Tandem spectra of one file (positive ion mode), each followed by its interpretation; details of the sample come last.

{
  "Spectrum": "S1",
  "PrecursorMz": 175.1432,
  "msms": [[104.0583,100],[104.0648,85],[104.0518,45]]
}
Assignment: Ion formula probably C8H19N2O2+. Some main peaks are unassigned, so the spectrum may be mixed. tR 11.6 min.

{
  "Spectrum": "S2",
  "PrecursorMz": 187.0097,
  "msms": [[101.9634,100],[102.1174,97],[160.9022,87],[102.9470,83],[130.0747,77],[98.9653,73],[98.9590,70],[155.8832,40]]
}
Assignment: Likely inorganic or metal-containing ion. tR 9.1 min.

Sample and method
Species named by the depositors: Fungi
Instrument: micrOTOF
Preparation in this study: Crude extracts of fungal pure cultures analysed by UPLC-HR-ESI-MS/MS on a micrOTOF instrument.
Setting: root endosphere of plants, Europe
Method: UPLC-HR-ESI-MS/MS micrOTOF
Material: crude extract of pure culture
Dataset: Metabolomics-based chemotaxonomy of root endophytic fungi - UPLC-HR-ESI-MS/MS dataset
